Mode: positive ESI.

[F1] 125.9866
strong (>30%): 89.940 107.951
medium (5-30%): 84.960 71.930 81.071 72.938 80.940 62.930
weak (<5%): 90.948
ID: Likely inorganic or metal-containing ion. RT 463 s.

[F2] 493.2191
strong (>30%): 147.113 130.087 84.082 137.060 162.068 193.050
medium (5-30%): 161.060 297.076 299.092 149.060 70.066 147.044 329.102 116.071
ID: Fragments with one fitting formula: 147.113 C6H15N2O2+, 116.071 C5H10NO2+, 84.082 C5H10N+, 70.066 C4H8N+. Commonly read as 84.082 (lysine or pipecolate immonium), 70.066 (proline immonium), though other structures fit. Candidate ion formulas, none certain: C24H33N2O9+ 0.20. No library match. RT 464 s.

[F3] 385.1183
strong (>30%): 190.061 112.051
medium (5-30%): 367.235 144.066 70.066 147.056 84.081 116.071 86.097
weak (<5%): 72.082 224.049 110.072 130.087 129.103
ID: Fragments with one fitting formula: 144.066 C6H10NO3+, 116.071 C5H10NO2+, 86.097 C5H12N+, 84.081 C5H10N+, 70.066 C4H8N+. Candidate ion formulas, none certain: C15H21N4O6S+ 0.17. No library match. RT 466 s.

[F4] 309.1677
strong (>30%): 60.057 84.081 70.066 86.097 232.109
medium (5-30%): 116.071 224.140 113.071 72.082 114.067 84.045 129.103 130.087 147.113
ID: Fragments with one fitting formula: 147.113 C6H15N2O2+, 116.071 C5H10NO2+, 113.071 C5H9N2O+, 86.097 C5H12N+, 84.081 C5H10N+, 84.045 C4H6NO+, 72.082 C4H10N+, 70.066 C4H8N+. Commonly read as 86.097 (leucine or isoleucine immonium), 84.081 (lysine or pipecolate immonium), 70.066 (proline immonium), though other structures fit. Candidate ion formulas, none certain: C13H21N6O3+ 0.21. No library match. RT 466 s.

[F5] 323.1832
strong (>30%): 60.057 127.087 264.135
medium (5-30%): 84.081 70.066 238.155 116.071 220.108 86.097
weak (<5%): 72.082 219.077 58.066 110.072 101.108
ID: Fragments with one fitting formula: 116.071 C5H10NO2+, 86.097 C5H12N+, 84.081 C5H10N+, 70.066 C4H8N+. Formula: undetermined. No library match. RT 467 s.

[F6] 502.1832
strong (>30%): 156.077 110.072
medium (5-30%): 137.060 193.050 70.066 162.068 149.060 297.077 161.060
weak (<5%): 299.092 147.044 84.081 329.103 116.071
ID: Fragments with one fitting formula: 156.077 C6H10N3O2+, 70.066 C4H8N+. Candidate ion formulas, none certain: C24H28N3O9+ 0.08. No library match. RT 467 s.

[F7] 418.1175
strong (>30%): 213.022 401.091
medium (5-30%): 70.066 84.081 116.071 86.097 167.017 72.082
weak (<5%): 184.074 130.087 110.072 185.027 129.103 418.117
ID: Neutral losses: NH3 to 401.091. Fragments with one fitting formula: 116.071 C5H10NO2+, 86.097 C5H12N+, 84.081 C5H10N+, 72.082 C4H10N+, 70.066 C4H8N+. Candidate ion formulas, none certain: C20H21ClN3O5+ 0.25; C24H17N3NaO3+ 0.09. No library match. RT 468 s.

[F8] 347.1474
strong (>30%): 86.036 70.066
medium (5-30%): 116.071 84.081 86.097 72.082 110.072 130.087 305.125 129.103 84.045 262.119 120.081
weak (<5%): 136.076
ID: Fragments with one fitting formula: 120.081 C8H10N+, 116.071 C5H10NO2+, 86.097 C5H12N+, 84.081 C5H10N+, 84.045 C4H6NO+, 72.082 C4H10N+, 70.066 C4H8N+. Commonly read as 84.081 (lysine or pipecolate immonium), 70.066 (proline immonium), though other structures fit. Formula: undetermined. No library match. RT 468 s.

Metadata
Sample origin: Mus musculus
Instrument: Q-Exactive
Study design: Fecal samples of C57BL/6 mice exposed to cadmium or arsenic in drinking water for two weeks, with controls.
Sample: medium: drinking water; time: 2 weeks exposure; strain: C57BL/6; material: feces; method: nanoLC Q-Exactive positive DDA
Dataset: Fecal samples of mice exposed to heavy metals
